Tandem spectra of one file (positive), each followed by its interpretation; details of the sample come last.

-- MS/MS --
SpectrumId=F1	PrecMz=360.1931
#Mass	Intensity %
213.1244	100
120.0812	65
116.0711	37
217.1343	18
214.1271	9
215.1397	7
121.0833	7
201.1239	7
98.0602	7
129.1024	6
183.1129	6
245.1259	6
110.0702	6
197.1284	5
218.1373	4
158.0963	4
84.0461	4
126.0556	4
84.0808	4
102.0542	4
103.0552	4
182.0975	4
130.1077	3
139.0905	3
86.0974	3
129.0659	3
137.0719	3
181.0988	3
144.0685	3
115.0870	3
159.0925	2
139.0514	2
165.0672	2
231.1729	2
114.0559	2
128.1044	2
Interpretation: Likely Phe-Pro-Pro, NC(Cc1ccccc1)C(=O)N1CCCC1C(=O)N1CCCC1C(=O)O or a close isomer (C19H25N3O4, [M+H]+). Class: Polypeptides. Eluted at 2.6 min.
Peak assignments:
  84.0461 C4H6NO+
  98.0602 C5H8NO+
  110.0702 C5H8N3+
  116.0711 C5H10NO2+
  120.0812 C8H10N+
  129.1024 C6H13N2O+
  158.0963 C11H12N+
  183.1129 C9H15N2O2+
  197.1284 C10H17N2O2+
  201.1239 C9H17N2O3+
  213.1244 C10H17N2O3+
  215.1397 C10H19N2O3+
  217.1343 C13H17N2O+
  245.1259 C14H17N2O2+
Ranked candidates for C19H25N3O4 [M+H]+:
  Phe-Pro-Pro, NC(Cc1ccccc1)C(=O)N1CCCC1C(=O)N1CCCC1C(=O)O 73%
  none of these 27%

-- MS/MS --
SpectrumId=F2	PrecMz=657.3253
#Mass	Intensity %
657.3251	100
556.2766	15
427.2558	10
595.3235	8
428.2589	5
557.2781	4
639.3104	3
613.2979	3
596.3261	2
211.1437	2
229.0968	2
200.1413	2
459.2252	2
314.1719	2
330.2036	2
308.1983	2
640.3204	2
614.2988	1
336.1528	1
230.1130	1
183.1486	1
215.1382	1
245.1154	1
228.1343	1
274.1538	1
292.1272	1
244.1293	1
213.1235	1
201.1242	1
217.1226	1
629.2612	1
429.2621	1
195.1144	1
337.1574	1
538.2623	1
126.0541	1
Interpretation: Tentative composition C30H46N6NaO9+. This ion alone may not settle the call. Eluted at 3.2 min.
Peak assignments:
  595.3235 C29H44N6NaO6+ loss of CH2O3
  639.3104 C30H44N6NaO8+ loss of H2O
  657.3251 precursor

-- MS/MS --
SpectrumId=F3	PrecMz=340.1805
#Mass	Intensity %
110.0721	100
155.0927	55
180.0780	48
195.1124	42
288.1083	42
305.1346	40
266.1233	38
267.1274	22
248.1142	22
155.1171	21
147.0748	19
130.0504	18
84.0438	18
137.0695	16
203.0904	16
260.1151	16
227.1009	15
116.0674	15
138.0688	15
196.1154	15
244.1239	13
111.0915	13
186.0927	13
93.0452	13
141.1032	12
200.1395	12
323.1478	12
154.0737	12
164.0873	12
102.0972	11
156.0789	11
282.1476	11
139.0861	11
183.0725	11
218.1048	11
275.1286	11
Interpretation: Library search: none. No formula scored well. Low-mass fragments fit 147.0748 C5H11N2O3+. Eluted at 2.1 min.

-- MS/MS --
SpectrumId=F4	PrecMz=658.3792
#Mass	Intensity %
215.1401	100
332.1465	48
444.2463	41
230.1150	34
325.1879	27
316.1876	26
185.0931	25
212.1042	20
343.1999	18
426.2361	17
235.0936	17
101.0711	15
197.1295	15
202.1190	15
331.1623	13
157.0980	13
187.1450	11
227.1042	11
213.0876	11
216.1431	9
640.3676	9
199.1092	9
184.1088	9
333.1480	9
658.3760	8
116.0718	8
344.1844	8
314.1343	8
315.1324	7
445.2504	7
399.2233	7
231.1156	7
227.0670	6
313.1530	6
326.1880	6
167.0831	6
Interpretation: C29H52N7O10+; most likely C29H51N7O10 as [M+H]+. No structure assigned. Eluted at 2.7 min.
Peak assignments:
  101.0711 C4H9N2O+
  116.0718 C5H10NO2+
  157.0980 C7H13N2O2+
  167.0831 C8H11N2O2+
  184.1088 C8H14N3O2+
  185.0931 C8H13N2O3+
  187.1450 C9H19N2O2+
  197.1295 C10H17N2O2+
  199.1092 C9H15N2O3+
  202.1190 C8H16N3O3+
  212.1042 C9H14N3O3+
  215.1401 C10H19N2O3+
  640.3676 C29H50N7O9+ loss of H2O
  658.3760 precursor

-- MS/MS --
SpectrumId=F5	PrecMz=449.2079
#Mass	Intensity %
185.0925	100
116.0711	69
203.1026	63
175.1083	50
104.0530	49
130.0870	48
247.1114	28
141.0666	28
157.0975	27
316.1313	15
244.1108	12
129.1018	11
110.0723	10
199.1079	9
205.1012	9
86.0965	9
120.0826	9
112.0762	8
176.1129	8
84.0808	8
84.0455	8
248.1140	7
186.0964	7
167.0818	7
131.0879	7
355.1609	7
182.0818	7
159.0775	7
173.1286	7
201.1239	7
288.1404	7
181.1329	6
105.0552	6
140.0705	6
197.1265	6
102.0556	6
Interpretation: [M+H]+ of C18H32N4O7S; a weak lead is CSCCC(NC(=O)C(NC(=O)C(N)C(C)O)C(C)O)C(=O)N1CCCC1C(=O)O or something close to it. Class: Carboxylic acids and derivatives. This scan alone may not settle the call. Eluted at 2.5 min.
Peak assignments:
  84.0455 C4H6NO+
  84.0808 C5H10N+
  86.0965 C5H12N+
  102.0556 C4H8NO2+
  104.0530 C4H10NS+
  110.0723 C5H8N3+
  112.0762 C6H10NO+
  116.0711 C5H10NO2+
  129.1018 C6H13N2O+
  130.0870 C6H12NO2+
  140.0705 C7H10NO2+
  141.0666 C6H9N2O2+
  157.0975 C7H13N2O2+
  159.0775 C6H11N2O3+
  167.0818 C8H11N2O2+
  173.1286 C8H17N2O2+
  175.1083 C7H15N2O3+
  181.1329 C10H17N2O+
  182.0818 C9H12NO3+
  185.0925 C8H13N2O3+
  199.1079 C9H15N2O3+
  201.1239 C9H17N2O3+
  203.1026 C8H15N2O4+
  247.1114 C10H19N2O3S+
Ranked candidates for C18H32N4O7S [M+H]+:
  CSCCC(NC(=O)C(NC(=O)C(N)C(C)O)C(C)O)C(=O)N1CCCC1C(=O)O 54%
  none of these 46%

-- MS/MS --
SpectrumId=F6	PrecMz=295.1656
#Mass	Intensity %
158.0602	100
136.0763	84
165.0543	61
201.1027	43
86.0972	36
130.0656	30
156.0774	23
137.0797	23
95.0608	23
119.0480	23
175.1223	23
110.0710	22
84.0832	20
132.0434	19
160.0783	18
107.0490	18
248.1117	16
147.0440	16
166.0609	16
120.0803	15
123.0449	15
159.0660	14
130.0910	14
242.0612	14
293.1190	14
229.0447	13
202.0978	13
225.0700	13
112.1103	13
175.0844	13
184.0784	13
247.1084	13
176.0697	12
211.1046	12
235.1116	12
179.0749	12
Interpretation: Likely H-Tyr-Leu-OH, CC(C)CC(NC(=O)C(N)Cc1ccc(O)cc1)C(=O)O or a close isomer (C15H22N2O4, [M+H]+). Class: Carboxylic acids and derivatives. This scan alone may not settle the call. Eluted at 2.2 min.
Peak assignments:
  86.0972 C5H12N+
  95.0608 C5H7N2+
  107.0490 C7H7O+
  112.1103 C7H14N+
  119.0480 C8H7O+
  120.0803 C8H10N+
  123.0449 C7H7O2+
  130.0656 C9H8N+
  132.0434 C8H6NO+
  136.0763 C8H10NO+
  147.0440 C9H7O2+
  158.0602 C10H8NO+
  165.0543 C9H9O3+
  175.1223 C11H15N2+
  176.0697 C10H10NO2+
  201.1027 C12H13N2O+ loss of C3H10O3
  247.1084 C13H15N2O3+ loss of C2H8O
Ranked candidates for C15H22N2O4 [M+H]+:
  H-Tyr-Leu-OH, CC(C)CC(NC(=O)C(N)Cc1ccc(O)cc1)C(=O)O 33%
  H-Tyr-Ile-OH, CCC(C)C(NC(=O)C(N)Cc1ccc(O)cc1)C(=O)O 8%
  none of these 59%

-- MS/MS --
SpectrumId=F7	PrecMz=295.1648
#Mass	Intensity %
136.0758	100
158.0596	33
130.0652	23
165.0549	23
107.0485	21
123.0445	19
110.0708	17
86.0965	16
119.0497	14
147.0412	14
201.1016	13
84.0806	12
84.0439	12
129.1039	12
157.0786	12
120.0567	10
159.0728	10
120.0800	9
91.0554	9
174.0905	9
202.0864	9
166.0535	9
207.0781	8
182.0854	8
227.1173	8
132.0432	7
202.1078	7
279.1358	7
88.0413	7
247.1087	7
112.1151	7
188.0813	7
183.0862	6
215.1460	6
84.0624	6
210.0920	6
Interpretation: C15H23N2O4+; most likely C15H22N2O4 as [M+H]+. No structure assigned. Class: Carboxylic acids and derivatives. Eluted at 2.2 min.
Peak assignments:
  84.0439 C4H6NO+
  84.0806 C5H10N+
  86.0965 C5H12N+
  91.0554 C7H7+
  107.0485 C7H7O+
  119.0497 C8H7O+
  120.0800 C8H10N+
  123.0445 C7H7O2+
  129.1039 C6H13N2O+
  130.0652 C9H8N+
  132.0432 C8H6NO+
  136.0758 C8H10NO+
  147.0412 C4H7N2O4+
  158.0596 C10H8NO+
  165.0549 C9H9O3+
  174.0905 C11H12NO+
  201.1016 C12H13N2O+ loss of C3H10O3
  202.0864 C12H12NO2+ loss of C3H11NO2
  202.1078 C9H16NO4+ loss of C6H7N
  207.0781 C10H11N2O3+ loss of C5H12O
  210.0920 C14H12NO+ loss of CH11NO3
  227.1173 C14H15N2O+ loss of CH8O3
  247.1087 C13H15N2O3+ loss of C2H8O
  279.1358 C14H19N2O4+ loss of CH4

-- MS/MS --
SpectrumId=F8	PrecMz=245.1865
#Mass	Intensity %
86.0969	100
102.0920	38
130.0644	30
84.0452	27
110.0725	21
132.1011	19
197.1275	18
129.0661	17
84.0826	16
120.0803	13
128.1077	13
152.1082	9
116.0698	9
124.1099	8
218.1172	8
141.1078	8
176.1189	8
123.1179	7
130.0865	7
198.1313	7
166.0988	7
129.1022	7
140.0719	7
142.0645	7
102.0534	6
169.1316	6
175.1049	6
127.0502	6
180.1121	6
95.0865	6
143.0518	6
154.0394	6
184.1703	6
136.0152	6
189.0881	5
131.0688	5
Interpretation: Tentative composition C12H25N2O3+. This scan alone may not settle the call. Eluted at 2.6 min.
Peak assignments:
  84.0452 C4H6NO+
  84.0826 C5H10N+
  86.0969 C5H12N+
  95.0865 C7H11+
  102.0534 C4H8NO2+
  102.0920 C5H12NO+
  116.0698 C5H10NO2+
  120.0803 C8H10N+
  123.1179 C9H15+
  127.0502 C5H7N2O2+
  128.1077 C7H14NO+
  129.0661 C5H9N2O2+
  129.1022 C6H13N2O+
  130.0644 C9H8N+
  130.0865 C6H12NO2+
  132.1011 C6H14NO2+
  152.1082 C9H14NO+ loss of C3H11NO2
  184.1703 C11H22NO+ loss of CH3NO2
  197.1275 C10H17N2O2+ loss of C2H8O

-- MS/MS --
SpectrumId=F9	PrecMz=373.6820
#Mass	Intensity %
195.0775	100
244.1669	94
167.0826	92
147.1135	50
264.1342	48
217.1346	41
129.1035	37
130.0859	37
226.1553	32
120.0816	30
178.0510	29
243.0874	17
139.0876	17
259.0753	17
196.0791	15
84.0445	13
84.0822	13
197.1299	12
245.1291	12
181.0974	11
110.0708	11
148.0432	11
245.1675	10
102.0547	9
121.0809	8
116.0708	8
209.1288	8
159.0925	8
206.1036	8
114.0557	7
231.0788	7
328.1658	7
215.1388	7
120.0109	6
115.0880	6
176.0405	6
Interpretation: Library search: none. No formula scored well. Low-mass fragments fit 116.0708 C5H10NO2+, 115.0880 C5H11N2O+, 114.0557 C5H8NO2+, 102.0547 C4H8NO2+, 84.0822 C5H10N+. Eluted at 3.0 min.

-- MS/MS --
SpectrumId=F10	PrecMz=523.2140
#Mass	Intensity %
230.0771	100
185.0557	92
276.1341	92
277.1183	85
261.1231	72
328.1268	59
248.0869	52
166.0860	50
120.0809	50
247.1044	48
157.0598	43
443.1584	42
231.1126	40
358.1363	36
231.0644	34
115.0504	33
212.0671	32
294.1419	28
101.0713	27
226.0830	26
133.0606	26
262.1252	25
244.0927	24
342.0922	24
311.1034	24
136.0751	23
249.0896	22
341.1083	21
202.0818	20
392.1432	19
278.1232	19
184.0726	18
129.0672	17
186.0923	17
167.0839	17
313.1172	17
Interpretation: C22H31N6O9+; most likely C22H30N6O9 as [M+H]+. No structure assigned. Class: Polypeptides. Eluted at 2.3 min.
Peak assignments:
  101.0713 C4H9N2O+
  115.0504 C4H7N2O2+
  120.0809 C8H10N+
  129.0672 C5H9N2O2+
  133.0606 C4H9N2O3+
  136.0751 C8H10NO+
  157.0598 C6H9N2O3+
  166.0860 C9H12NO2+
  167.0839 C13H11+
  184.0726 C7H10N3O3+
  186.0923 C12H12NO+
  202.0818 C7H12N3O4+
  212.0671 C8H10N3O4+
  226.0830 C9H12N3O4+
  230.0771 C8H12N3O5+
  231.1126 C13H15N2O2+
  244.0927 C9H14N3O5+
  247.1044 C8H15N4O5+
  248.0869 C8H14N3O6+
  261.1231 C14H17N2O3+
  276.1341 C14H18N3O3+
  311.1034 C17H15N2O4+
  342.0922 C13H16N3O8+
  443.1584 C21H23N4O7+ loss of CH8N2O2
Ranked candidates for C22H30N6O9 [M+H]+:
  NC(=O)CCC(NC(=O)C(CC(=O)O)NC(=O)C(N)CC(N)=O)C(=O)NC(Cc1ccccc1)C(=O)O (in silico) 20%
  none of these 80%

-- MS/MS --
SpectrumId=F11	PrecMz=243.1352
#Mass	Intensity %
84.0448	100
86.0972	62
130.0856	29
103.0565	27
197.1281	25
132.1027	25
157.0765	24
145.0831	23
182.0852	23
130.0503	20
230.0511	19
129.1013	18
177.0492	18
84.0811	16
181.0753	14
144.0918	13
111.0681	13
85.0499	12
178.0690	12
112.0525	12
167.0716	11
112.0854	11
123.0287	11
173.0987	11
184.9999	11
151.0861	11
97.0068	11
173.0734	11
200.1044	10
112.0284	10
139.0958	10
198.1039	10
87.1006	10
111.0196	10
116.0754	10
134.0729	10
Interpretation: Tentative composition C11H19N2O4+. Class: Carboxylic acids and derivatives. Eluted at 2.9 min.
Peak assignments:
  84.0448 C4H6NO+
  84.0811 C5H10N+
  86.0972 C5H12N+
  111.0196 C4H3N2O2+
  129.1013 C6H13N2O+
  130.0503 C5H8NO3+
  130.0856 C6H12NO2+
  132.1027 C6H14NO2+
  151.0861 C8H11N2O+ loss of C3H8O3
  157.0765 C10H9N2+ loss of CH10O4
  167.0716 C9H11O3+ loss of C2H8N2O
  197.1281 C10H17N2O2+ loss of CH2O2
Ranked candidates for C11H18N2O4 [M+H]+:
  Pyroglutamylleucine, CC(C)CC(NC(=O)C1CCC(=O)N1)C(=O)O 18%
  2-[(5-oxopyrrolidine-2-carbonyl)amino]hexanoic acid, CCCCC(NC(=O)C1CCC(=O)N1)C(=O)O 3%
  none of these 79%

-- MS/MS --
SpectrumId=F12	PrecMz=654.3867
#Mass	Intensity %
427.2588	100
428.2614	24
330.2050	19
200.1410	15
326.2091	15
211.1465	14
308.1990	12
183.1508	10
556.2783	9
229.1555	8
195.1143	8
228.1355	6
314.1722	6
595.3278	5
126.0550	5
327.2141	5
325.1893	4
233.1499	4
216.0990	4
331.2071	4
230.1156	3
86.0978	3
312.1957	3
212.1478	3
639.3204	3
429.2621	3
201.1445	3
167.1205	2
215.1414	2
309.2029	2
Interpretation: [M+H]+ of C30H51N7O9; a weak lead is CCC(C)C(NC(=O)C(N)CC(N)=O)C(=O)N1CCCC1C(=O)N1CCCC1C(=O)NC(CC(C)C)C(=O)NC(C(=O)O)C(C)O or something close to it. Class: Polypeptides. Eluted at 3.5 min.
Peak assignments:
  126.0550 C6H8NO2+
  183.1508 C10H19N2O+
  195.1143 C10H15N2O2+
  228.1355 C10H18N3O3+
  229.1555 C11H21N2O3+
  556.2783 C23H38N7O9+ loss of C7H14
  595.3278 C29H47N4O9+ loss of CH5N3
Ranked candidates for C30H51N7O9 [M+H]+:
  CCC(C)C(NC(=O)C(N)CC(N)=O)C(=O)N1CCCC1C(=O)N1CCCC1C(=O)NC(CC(C)C)C(=O)NC(C(=O)O)C(C)O 37%
  CC(C)CC(NC(=O)C1CCCN1C(=O)C1CCCN1C(=O)C(CC(C)C)NC(=O)C(N)CC(N)=O)C(=O)NC(C(=O)O)C(C)O 6%
  none of these 57%

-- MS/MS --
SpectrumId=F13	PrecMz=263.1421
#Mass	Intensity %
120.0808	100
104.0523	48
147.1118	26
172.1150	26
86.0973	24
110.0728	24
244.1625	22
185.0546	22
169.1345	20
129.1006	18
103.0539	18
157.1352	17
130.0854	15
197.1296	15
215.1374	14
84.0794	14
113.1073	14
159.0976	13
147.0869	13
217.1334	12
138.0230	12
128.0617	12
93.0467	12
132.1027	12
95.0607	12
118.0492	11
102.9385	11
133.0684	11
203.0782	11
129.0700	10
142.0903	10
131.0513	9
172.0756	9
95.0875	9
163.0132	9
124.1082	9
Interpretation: Tentative composition C11H23N2O3S+. Eluted at 2.2 min.
Peak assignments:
  84.0794 C5H10N+
  86.0973 C5H12N+
  93.0467 C2H9N2S+
  95.0607 C5H7N2+
  95.0875 C7H11+
  103.0539 C8H7+
  104.0523 C4H10NS+
  113.1073 C6H13N2+
  118.0492 C4H8NO3+
  120.0808 C8H10N+
  129.0700 C10H9+
  129.1006 C6H13N2O+
  130.0854 C6H12NO2+
  131.0513 C6H11OS+
  132.1027 C6H14NO2+
  133.0684 C6H13OS+
  138.0230 C3H8NO3S+
  147.1118 C6H15N2O2+
  157.1352 C8H17N2O+
  169.1345 C9H17N2O+ loss of C2H6O2S
  172.1150 C9H18NS+ loss of C2H5NO3
  197.1296 C10H17N2O2+ loss of CH6OS
  215.1374 C10H19N2O3+ loss of CH4S
Ranked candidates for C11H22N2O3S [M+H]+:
  methionylisoleucine, CCC(C)C(NC(=O)C(N)CCSC)C(=O)O 38%
  none of these 62%

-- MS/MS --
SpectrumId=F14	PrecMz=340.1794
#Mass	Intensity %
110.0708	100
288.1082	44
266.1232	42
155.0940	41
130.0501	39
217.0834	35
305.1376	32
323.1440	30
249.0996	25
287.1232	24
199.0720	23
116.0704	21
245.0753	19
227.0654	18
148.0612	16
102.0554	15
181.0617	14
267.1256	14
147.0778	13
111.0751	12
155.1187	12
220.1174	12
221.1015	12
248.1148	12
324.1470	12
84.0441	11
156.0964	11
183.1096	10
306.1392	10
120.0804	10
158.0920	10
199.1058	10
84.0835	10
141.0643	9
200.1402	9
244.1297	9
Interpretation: Reads as metal adduct ion. Eluted at 2.2 min.

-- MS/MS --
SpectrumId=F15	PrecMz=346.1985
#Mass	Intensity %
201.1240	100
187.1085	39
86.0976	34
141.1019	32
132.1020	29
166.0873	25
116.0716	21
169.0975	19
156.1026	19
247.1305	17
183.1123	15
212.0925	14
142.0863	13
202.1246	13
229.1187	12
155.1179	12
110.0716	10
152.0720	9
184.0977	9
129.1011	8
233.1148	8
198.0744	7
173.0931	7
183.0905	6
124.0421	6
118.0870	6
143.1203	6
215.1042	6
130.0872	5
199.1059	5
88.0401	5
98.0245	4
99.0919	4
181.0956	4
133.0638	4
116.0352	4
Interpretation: C15H28N3O6+; most likely C15H27N3O6 as [M+H]+. No structure assigned. This scan alone may not settle the call. Eluted at 2.8 min.
Peak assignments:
  86.0976 C5H12N+
  88.0401 C3H6NO2+
  98.0245 C4H4NO2+
  99.0919 C5H11N2+
  110.0716 C5H8N3+
  116.0352 C4H6NO3+
  116.0716 C5H10NO2+
  118.0870 C5H12NO2+
  129.1011 C6H13N2O+
  130.0872 C6H12NO2+
  132.1020 C6H14NO2+
  133.0638 C9H9O+
  141.1019 C7H13N2O+
  142.0863 C7H12NO2+
  152.0720 C8H10NO2+
  155.1179 C8H15N2O+
  156.1026 C8H14NO2+
  166.0873 C9H12NO2+
  169.0975 C8H13N2O2+
  173.0931 C7H13N2O3+
  181.0956 C9H13N2O2+
  183.0905 C12H11N2+
  183.1123 C9H15N2O2+
  184.0977 C9H14NO3+
  187.1085 C8H15N2O3+
  199.1059 C9H15N2O3+
  201.1240 C9H17N2O3+
  212.0925 C10H14NO4+
  215.1042 C9H15N2O4+
  229.1187 C10H17N2O4+
  247.1305 C10H19N2O5+ loss of C5H9NO
Ranked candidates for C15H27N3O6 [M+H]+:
  Val-Asp-Leu, CC(C)CC(NC(=O)C(CC(=O)O)NC(=O)C(N)C(C)C)C(=O)O 12%
  Val-Asp-Ile, CCC(C)C(NC(=O)C(CC(=O)O)NC(=O)C(N)C(C)C)C(=O)O 4%
  none of these 84%

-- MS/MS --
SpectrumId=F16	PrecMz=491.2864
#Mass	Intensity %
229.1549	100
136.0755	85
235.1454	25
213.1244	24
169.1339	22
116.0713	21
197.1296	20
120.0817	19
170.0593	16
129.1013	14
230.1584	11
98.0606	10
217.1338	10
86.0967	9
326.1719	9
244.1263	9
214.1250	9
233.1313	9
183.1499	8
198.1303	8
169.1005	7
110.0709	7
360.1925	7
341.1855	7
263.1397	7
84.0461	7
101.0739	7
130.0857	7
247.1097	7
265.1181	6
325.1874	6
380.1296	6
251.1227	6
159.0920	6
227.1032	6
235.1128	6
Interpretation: Tentative composition C25H39N4O6+. Eluted at 3.6 min.
Peak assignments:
  84.0461 C4H6NO+
  86.0967 C5H12N+
  98.0606 C5H8NO+
  110.0709 C5H8N3+
  116.0713 C5H10NO2+
  120.0817 C8H10N+
  129.1013 C6H13N2O+
  130.0857 C6H12NO2+
  136.0755 C8H10NO+
  159.0920 C10H11N2+
  169.1005 C13H13+
  169.1339 C9H17N2O+
  170.0593 C11H8NO+
  183.1499 C10H19N2O+
  197.1296 C10H17N2O2+
  213.1244 C10H17N2O3+
  217.1338 C13H17N2O+
  227.1032 C10H15N2O4+
  229.1549 C11H21N2O3+
  235.1128 C17H15O+
  235.1454 C13H19N2O2+
  251.1227 C9H19N2O6+
  263.1397 C14H19N2O3+
  265.1181 C13H17N2O4+
Ranked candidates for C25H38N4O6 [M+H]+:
  tyrosyl-l-valyl-l-prolyl-l-leucine, CC(C)CC(NC(=O)C1CCCN1C(=O)C(NC(=O)C(N)Cc1ccc(O)cc1)C(C)C)C(=O)O 20%
  CCC(C)C(NC(=O)C(Cc1ccc(O)cc1)NC(=O)C(NC(=O)C1CCCN1)C(C)C)C(=O)O 3%
  none of these 77%

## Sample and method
Source given for the study: environmental samples
MS platform: maXis
Preparation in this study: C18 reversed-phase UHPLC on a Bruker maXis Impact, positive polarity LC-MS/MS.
Material: bacterial isolate
Setting: cave
Project: Cave Bacteria Metabolic Profiling
